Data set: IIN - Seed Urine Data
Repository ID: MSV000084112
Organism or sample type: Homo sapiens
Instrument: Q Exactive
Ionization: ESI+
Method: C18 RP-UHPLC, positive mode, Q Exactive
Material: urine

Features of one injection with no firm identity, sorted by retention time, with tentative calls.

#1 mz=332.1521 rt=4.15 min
67.0546 (12) [C5H7+]
69.0703 (8) [C5H9+]
76.0218 (12) [C2H6NS+]
81.0701 (28) [C6H9+]
93.0699 (8) [C7H9+]
95.0492 (8) [C6H7O+]
95.0855 (10) [C7H11+]
107.0856 (11) [C8H11+]
109.1012 (15) [C8H13+]
118.0321 (13) [C4H8NOS+]
122.0270 (100) [C3H8NO2S+]
123.1169 (41) [C9H15+]
130.0500 (14) [C5H8NO3+]
133.1012 (14) [C10H13+]
146.0271 (12) [C5H8NO2S+]
149.0599 (11) [C9H9O2+]
151.1118 (16) [C10H15O+]
164.0377 (54) [C5H10NO3S+]
169.1224 (21) [C10H17O2+]
187.1483 (7) [C14H19+]
261.1480 (10)
279.1586 (7)
What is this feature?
Tentative composition C15H26NO5S+. This scan alone may not settle the call. Estimated probability 0.62.

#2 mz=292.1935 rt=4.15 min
69.0703 (28) [C5H9+]
76.0218 (17) [C2H6NS+]
77.0058 (100) [C2H5OS+]
81.0700 (36) [C6H9+]
93.0699 (15) [C7H9+]
94.0322 (89) [C2H8NOS+]
95.0855 (30) [C7H11+]
105.0002 (18) [C3H5O2S+]
105.0698 (14) [C8H9+]
107.0854 (19) [C8H11+]
109.1011 (20) [C8H13+]
121.1008 (15) [C9H13+]
130.0500 (19) [C5H8NO3+]
133.1013 (16) [C10H13+]
135.1170 (14) [C10H15+]
137.1326 (18) [C10H17+]
165.0912 (28)
229.1254 (25) [C12H21O2S+]
233.1531 (16)
246.1523 (33) [C12H24NO2S+]
274.1476 (20)
275.1307 (28)
Best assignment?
C14H30NO3S+; most likely C14H29NO3S as [M+H]+. No structure assigned. This scan alone may not settle the call. Estimated probability 0.71.

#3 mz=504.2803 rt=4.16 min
60.0812 (12) [C3H10N+]
69.0703 (5) [C5H9+]
83.0857 (5) [C6H11+]
85.0285 (100) [C4H5O2+]
141.0181 (2)
144.1021 (4)
149.1326 (5) [C11H17+]
167.1432 (4)
175.0397 (2)
269.1746 (15) [C15H25O4+]
275.2004 (2)
328.2481 (94) [C18H34NO4+]
329.2517 (9)
504.2804 (16) [C24H42NO10+ (precursor)]
Annotation?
Tentative composition C24H42NO10+. This scan alone may not settle the call. Estimated probability 0.76.

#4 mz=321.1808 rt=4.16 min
55.0547 (6) [C4H7+]
61.0110 (4)
81.0701 (10) [C6H9+]
83.0606 (5) [C4H7N2+]
83.0856 (13) [C6H11+]
84.0445 (22) [C4H6NO+]
95.0854 (6) [C7H11+]
97.1012 (12) [C7H13+]
102.0549 (6) [C4H8NO2+]
105.0700 (9) [C8H9+]
107.0853 (5) [C8H11+]
125.0962 (16) [C8H13O+]
129.0657 (20) [C5H9N2O2+]
130.0499 (100) [C5H8NO3+]
131.0890 (40)
132.0926 (6)
145.1038 (5)
147.0765 (16) [C5H11N2O3+]
147.1168 (24) [C11H15+]
148.0605 (14) [C5H10NO4+]
173.0992 (6)
192.1382 (13) [C12H18NO+]
Best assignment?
Tentative composition C17H25N2O4+. This spectrum alone may not be enough to confirm it. Estimated probability 0.64.

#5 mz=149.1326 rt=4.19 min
67.0545 (39) [C5H7+]
69.0703 (8) [C5H9+]
79.0544 (29) [C6H7+]
81.0701 (47) [C6H9+]
83.0856 (4) [C6H11+]
86.0603 (16)
91.0544 (15) [C7H7+]
93.0699 (64) [C7H9+]
95.0492 (10)
95.0855 (8) [C7H11+]
105.0335 (90)
105.0697 (10) [C8H9+]
106.0367 (4)
107.0492 (4)
107.0856 (53) [C8H11+]
121.0280 (4)
121.0646 (5)
121.1012 (33) [C9H13+]
122.0193 (11)
126.0546 (4)
131.0856 (9)
149.1326 (100) [C11H17+ (precursor)]
What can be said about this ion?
Composition C11H17+; not identified further. Estimated probability 1.00.

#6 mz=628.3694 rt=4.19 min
76.0396 (14) [C2H6NO2+]
83.0857 (8) [C6H11+]
85.0649 (5) [C5H9O+]
95.0856 (5) [C7H11+]
107.0856 (4) [C8H11+]
145.1013 (6) [C11H13+]
158.0812 (11) [C7H12NO3+]
159.1174 (6) [C12H15+]
185.1321 (5) [C14H17+]
199.1480 (8) [C15H19+]
209.1326 (19) [C16H17+]
213.1649 (9)
225.1641 (5) [C17H21+]
227.1435 (8) [C16H19O+]
227.1792 (6) [C17H23+]
319.2417 (26) [C24H31+]
337.2522 (53) [C24H33O+]
338.2557 (8)
412.2847 (100)
413.2854 (10)
430.2953 (38) [C26H40NO4+]
448.3033 (6)
Which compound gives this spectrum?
C32H54NO11+; most likely C32H53NO11 as [M+H]+. No structure assigned. Likely class: Steroids and steroid derivatives. Estimated probability 0.96.
Chance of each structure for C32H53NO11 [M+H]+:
- CC(CCC(=O)NCC(=O)O)C1CCC2C3C(O)CC4CC(OC5OC(CO)C(O)C(O)C5O)CCC4(C)C3CC(O)C12C (in silico) (0.08)
- CC(CCC(=O)NCC(=O)O)C1CCC2C3C(O)CC4CC(O)CCC4(C)C3CC(OC3OC(CO)C(O)C(O)C3O)C12C (in silico) (0.03)
- other (0.89)

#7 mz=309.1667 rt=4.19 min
69.0703 (10) [C5H9+]
81.0699 (14) [C6H9+]
85.0285 (44) [C4H5O2+]
93.0698 (13) [C7H9+]
95.0855 (16) [C7H11+]
105.0335 (15) [C7H5O+]
105.0700 (10) [C8H9+]
107.0855 (12) [C8H11+]
109.1011 (11) [C8H13+]
115.0364 (27) [C3H8NaO3+]
121.1010 (12) [C9H13+]
123.0553 (13)
123.0806 (12) [C8H11O+]
131.0858 (13) [C10H11+]
133.1009 (9) [C10H13+]
163.0391 (9)
227.1438 (12)
273.1493 (17)
273.1790 (13)
291.1585 (15)
291.1947 (12)
309.1667 (100) [C15H26NaO5+ (precursor)]
What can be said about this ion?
Tentative composition C15H26NaO5+. Another ion of the same compound would help confirm this. Estimated probability 0.71.

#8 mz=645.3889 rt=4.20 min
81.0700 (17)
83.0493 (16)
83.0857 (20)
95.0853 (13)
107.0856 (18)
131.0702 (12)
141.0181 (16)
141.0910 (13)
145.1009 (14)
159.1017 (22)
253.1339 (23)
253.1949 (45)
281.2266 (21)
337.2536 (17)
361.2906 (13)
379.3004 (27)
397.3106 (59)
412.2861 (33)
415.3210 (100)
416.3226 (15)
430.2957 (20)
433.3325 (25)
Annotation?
Candidate ion formulas, none certain: C39H53N2O6+, score 0.11. Low-mass fragments fit 159.1017 C8H15O3+, 145.1009 C11H13+, 141.0910 C8H13O2+, 131.0702 C6H11O3+, 107.0856 C8H11+, 95.0853 C7H11+, 83.0857 C6H11+, 83.0493 C5H7O+, 81.0700 C6H9+.

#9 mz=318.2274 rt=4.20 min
81.0701 (74) [C6H9+]
93.0699 (64) [C7H9+]
95.0855 (91) [C7H11+]
105.0699 (42) [C8H9+]
107.0855 (78) [C8H11+]
109.1012 (50) [C8H13+]
119.0856 (56) [C9H11+]
121.1012 (70) [C9H13+]
123.1168 (34) [C9H15+]
133.1013 (62) [C10H13+]
135.1167 (50) [C10H15+]
145.1012 (44) [C11H13+]
147.1170 (33) [C11H15+]
159.1170 (41) [C12H15+]
163.1119 (34) [C11H15O+]
187.1482 (34) [C14H19+]
201.0546 (88)
245.1535 (43)
255.2110 (34)
263.1639 (51)
273.2207 (36)
301.2153 (100)
Best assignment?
C16H32NO5+; most likely C16H28O5 as [M+NH4]+. No structure assigned. This scan alone may not settle the call. Estimated probability 0.75.

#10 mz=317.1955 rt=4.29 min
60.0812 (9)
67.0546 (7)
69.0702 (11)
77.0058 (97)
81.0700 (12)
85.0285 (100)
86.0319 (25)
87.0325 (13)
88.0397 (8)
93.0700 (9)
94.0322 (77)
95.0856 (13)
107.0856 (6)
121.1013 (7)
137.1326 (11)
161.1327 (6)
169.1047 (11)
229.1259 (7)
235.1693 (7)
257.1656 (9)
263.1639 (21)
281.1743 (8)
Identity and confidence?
Composition C16H29O6+; not identified further. This scan alone may not settle the call. Much of the strong signal is not assigned to this ion.

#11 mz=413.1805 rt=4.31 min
76.0396 (8)
81.0700 (18) [C6H9+]
85.0286 (18) [C4H5O2+]
93.0701 (9) [C7H9+]
95.0855 (20) [C7H11+]
105.0700 (10) [C8H9+]
107.0857 (11) [C8H11+]
109.1011 (15) [C8H13+]
114.0663 (8)
121.1011 (14) [C9H13+]
133.1012 (12) [C10H13+]
145.1013 (9) [C11H13+]
159.1169 (11) [C12H15+]
161.1327 (12) [C12H17+]
177.1278 (9) [C12H17O+]
179.1431 (100) [C12H19O+]
195.1382 (17) [C12H19O2+]
199.1485 (8) [C15H19+]
219.1384 (34) [C14H19O2+]
237.1479 (62) [C14H21O3+]
237.1843 (17) [C15H25O2+]
413.1806 (11) [C20H29O9+ (precursor)]
What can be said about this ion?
Tentative composition C20H29O9+. Another ion of the same compound would help confirm this. Estimated probability 0.75.

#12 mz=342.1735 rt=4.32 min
60.0812 (4)
71.0858 (3)
85.0285 (100) [C4H5O2+]
129.0004 (3)
144.1020 (3)
162.1125 (4) [C7H16NO3+]
181.0682 (23) [C10H13OS+]
199.0787 (54) [C10H15O2S+]
200.0820 (3)
283.0994 (29) [C14H19O4S+]
284.1030 (2)
342.1736 (36) [C17H28NO4S+ (precursor)]
What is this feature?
Tentative composition C17H28NO4S+. This scan alone may not settle the call. Estimated probability 0.87.

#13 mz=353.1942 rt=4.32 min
81.0701 (11) [C6H9+]
85.0285 (61) [C4H5O2+]
95.0858 (9) [C7H11+]
105.0698 (6) [C8H9+]
107.0854 (9) [C8H11+]
109.1009 (6) [C8H13+]
114.0662 (30)
115.0362 (7) [C3H8NaO3+]
121.1008 (6) [C9H13+]
145.1009 (7) [C11H13+]
147.1165 (7) [C11H15+]
151.0754 (44) [C9H11O2+]
152.0785 (6)
159.1165 (6) [C12H15+]
163.1119 (15) [C11H15O+]
191.1062 (8) [C12H15O2+]
202.1070 (7)
209.1171 (13) [C12H17O3+]
261.1446 (9)
293.1391 (13)
343.1658 (10)
353.1926 (100) [C17H30NaO6+ (precursor)]
Identity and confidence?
Tentative composition C17H30NaO6+. Another ion of the same compound would help confirm this. Estimated probability 0.71.

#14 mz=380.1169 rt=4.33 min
69.0702 (10) [C5H9+]
84.0810 (5) [C5H10N+]
85.0285 (4) [C4H5O2+]
86.0966 (12) [C5H12N+]
93.0699 (5) [C7H9+]
112.0757 (38) [C6H10NO+]
121.0648 (100) [C8H9O+]
122.0682 (15)
141.0699 (4) [C11H9+]
149.0598 (3)
164.1072 (4)
169.0649 (19) [C12H9O+]
173.0598 (5) [C11H9O2+]
187.0753 (11) [C12H11O2+]
197.0598 (8) [C13H9O2+]
199.0601 (3)
215.0703 (36) [C13H11O3+]
232.1181 (4)
300.1589 (24) [C18H22NO3+]
301.1607 (3)
321.1663 (5)
380.1162 (9) [C18H22NO6S+ (precursor)]
What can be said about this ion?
Tentative composition C18H22NO6S+. Estimated probability 0.72.
Chance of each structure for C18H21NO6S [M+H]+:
- O=C(C=CC=CC=Cc1ccc(OS(=O)(=O)O)c(O)c1)N1CCCCC1 (in silico) (0.05)
- O=C(C=CC=CC=Cc1ccc(O)c(OS(=O)(=O)O)c1)N1CCCCC1 (in silico) (0.05)
- other (0.90)

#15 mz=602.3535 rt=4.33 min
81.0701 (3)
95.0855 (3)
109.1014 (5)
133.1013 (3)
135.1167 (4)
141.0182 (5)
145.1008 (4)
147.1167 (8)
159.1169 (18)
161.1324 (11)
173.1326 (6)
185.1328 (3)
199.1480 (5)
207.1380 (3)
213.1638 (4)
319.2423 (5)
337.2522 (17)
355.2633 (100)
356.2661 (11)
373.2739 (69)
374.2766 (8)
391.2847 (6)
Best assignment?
Composition C30H52NO11+; not identified further.

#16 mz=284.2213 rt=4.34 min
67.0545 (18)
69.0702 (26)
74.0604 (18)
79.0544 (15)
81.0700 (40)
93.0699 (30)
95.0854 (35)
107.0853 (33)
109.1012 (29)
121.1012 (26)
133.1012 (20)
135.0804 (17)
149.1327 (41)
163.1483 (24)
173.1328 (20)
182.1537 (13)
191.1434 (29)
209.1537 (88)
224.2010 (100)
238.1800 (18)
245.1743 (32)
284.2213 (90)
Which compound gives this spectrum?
Candidate ion formulas, none certain: C16H30NO3+, score 0.82. If C16H30NO3+: fragment formulas: 238.1800 C14H24NO2+, 224.2010 C14H26NO+, 209.1537 C13H21O2+, 191.1434 C13H19O+, 182.1537 C11H20NO+, 173.1328 C13H17+, 163.1483 C12H19+, 149.1327 C11H17+, 135.0804 C9H11O+, 133.1012 C10H13+, 121.1012 C9H13+, 109.1012 C8H13+, 107.0853 C8H11+, 95.0854 C7H11+, 93.0699 C7H9+, 81.0700 C6H9+, 79.0544 C6H7+, 74.0604 C3H8NO+, 69.0702 C5H9+, 67.0545 C5H7+. Neutral losses: C2H6O to 238.1800, C2H4O2 to 224.2010.

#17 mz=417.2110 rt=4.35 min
67.0546 (29) [C5H7+]
71.0494 (16) [C4H7O+]
79.0544 (17) [C6H7+]
81.0699 (64) [C6H9+]
83.0858 (64) [C6H11+]
93.0700 (48) [C7H9+]
95.0856 (64) [C7H11+]
98.9752 (36)
105.0698 (30) [C8H9+]
107.0854 (56) [C8H11+]
109.1013 (56) [C8H13+]
121.1010 (92) [C9H13+]
135.0809 (17) [C9H11O+]
135.1167 (45) [C10H15+]
145.1015 (29) [C11H13+]
163.1483 (35) [C12H19+]
177.1638 (100) [C13H21+]
187.1480 (66) [C14H19+]
190.9860 (38)
205.1593 (78) [C14H21O+]
223.1693 (100) [C14H23O2+]
343.1432 (59)
Identity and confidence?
Tentative composition C20H33O9+. Estimated probability 0.63.

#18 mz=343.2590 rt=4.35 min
60.0812 (3)
67.0547 (2)
71.0858 (3)
81.0699 (4) [C6H9+]
85.0285 (16) [C4H5O2+]
93.0697 (2)
95.0854 (4)
103.0390 (3)
105.0335 (3)
109.1012 (2)
119.0855 (2)
121.1010 (2)
162.1126 (100) [C7H16NO3+]
163.0753 (3)
163.1162 (4)
182.1540 (23) [C11H20NO+]
199.0786 (2)
200.1643 (5) [C11H22NO2+]
219.1746 (4) [C15H23O+]
220.1776 (3)
284.1852 (21) [C15H26NO4+]
343.2598 (8) [C18H35N2O4+ (precursor)]
Identity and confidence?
Tentative composition C18H35N2O4+. Estimated probability 0.51.

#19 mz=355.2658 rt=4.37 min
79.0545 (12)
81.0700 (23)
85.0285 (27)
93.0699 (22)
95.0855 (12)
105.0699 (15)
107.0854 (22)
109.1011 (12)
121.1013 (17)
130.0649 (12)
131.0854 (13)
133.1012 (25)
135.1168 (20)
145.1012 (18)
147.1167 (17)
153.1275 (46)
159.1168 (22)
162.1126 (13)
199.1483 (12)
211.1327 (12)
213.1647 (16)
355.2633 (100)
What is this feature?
Low-mass fragments fit 153.1275 C10H17O+, 147.1167 C11H15+, 145.1012 C11H13+, 135.1168 C10H15+, 133.1012 C10H13+, 131.0854 C10H11+, 130.0649 C9H8N+, 121.1013 C9H13+, 109.1011 C8H13+, 107.0854 C8H11+, 105.0699 C8H9+, 95.0855 C7H11+, 93.0699 C7H9+, 85.0285 C4H5O2+, 81.0700 C6H9+, 79.0545 C6H7+.

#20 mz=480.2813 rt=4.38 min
67.0546 (28) [C5H7+]
69.0702 (28) [C5H9+]
81.0701 (62) [C6H9+]
93.0698 (28) [C7H9+]
95.0855 (55) [C7H11+]
107.0856 (24) [C8H11+]
109.1012 (51) [C8H13+]
119.0856 (20) [C9H11+]
121.1012 (47) [C9H13+]
123.1168 (28) [C9H15+]
133.1012 (22) [C10H13+]
135.1169 (39) [C10H15+]
141.0182 (22) [C6H5O4+]
143.0701 (24) [C7H11O3+]
149.1326 (26) [C11H17+]
189.1637 (24) [C14H21+]
205.1951 (42) [C15H25+]
207.1745 (31) [C14H23O+]
215.1798 (27) [C16H23+]
233.1900 (44) [C16H25O+]
251.2004 (100) [C16H27O2+]
269.2101 (48) [C16H29O3+]
Best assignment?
C22H42NO10+; most likely C22H38O10 as [M+NH4]+. No structure assigned. Estimated probability 0.72.

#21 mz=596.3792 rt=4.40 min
84.0445 (12) [C4H6NO+]
96.0445 (3)
98.0600 (4) [C5H8NO+]
109.0284 (2)
126.0550 (48) [C6H8NO2+]
135.1171 (4)
138.0550 (100) [C7H8NO2+]
139.0583 (2)
144.0656 (23) [C6H10NO3+]
147.1169 (3)
161.1327 (3)
168.0656 (39) [C8H10NO3+]
186.0762 (42) [C8H12NO4+]
204.0868 (90) [C8H14NO5+]
205.0911 (3)
222.0975 (4)
357.2789 (4) [C24H37O2+]
Which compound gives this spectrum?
[M+H]+ of C32H53NO9; a weak lead is CC(=O)NC1C(OC2CC3C4CCC(C(C)CCC(=O)O)C4(C)CCC3C3(C)CCC(O)CC23)OC(CO)C(O)C1O or something close to it. Likely class: Steroids and steroid derivatives. Estimated probability 0.52.
Chance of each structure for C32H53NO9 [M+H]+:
- CC(=O)NC1C(OC2CC3C4CCC(C(C)CCC(=O)O)C4(C)CCC3C3(C)CCC(O)CC23)OC(CO)C(O)C1O (0.11)
- CC(=O)NC1C(OC2CCC3(C)C(C2)CC(O)C2C3CCC3(C)C(C(C)CCC(=O)O)CCC23)OC(CO)C(O)C1O (0.08)
- CC(=O)NC1C(OC2CC3CC(O)CCC3(C)C3CCC4(C)C(C(C)CCC(=O)O)CCC4C23)OC(CO)C(O)C1O (0.05)
- CC(=O)NC1C(OC2CCC3(C)C(CCC4C3CC(O)C3(C)C(C(C)CCC(=O)O)CCC43)C2)OC(CO)C(O)C1O (0.05)
- CC(=O)NC1C(OC2CCC3(C)C(C2)C(O)CC2C4CCC(C(C)CCC(=O)O)C4(C)CCC23)OC(CO)C(O)C1O (0.04)
- other (0.67)

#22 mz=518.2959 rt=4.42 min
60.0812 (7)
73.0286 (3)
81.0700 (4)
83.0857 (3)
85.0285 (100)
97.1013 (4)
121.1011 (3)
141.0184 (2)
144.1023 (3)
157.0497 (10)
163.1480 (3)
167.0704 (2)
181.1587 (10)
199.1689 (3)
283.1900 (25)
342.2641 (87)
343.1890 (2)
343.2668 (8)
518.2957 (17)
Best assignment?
Candidate ion formulas, none certain: C25H44NO10+, score 0.86. If C25H44NO10+: main product ions: 342.2641 C19H36NO4+, 283.1900 C16H27O4+, 181.1587 C12H21O+, 157.0497 C7H9O4+, 97.1013 C7H13+, 85.0285 C4H5O2+. Neutral losses: C6H8O6 to 342.2641.
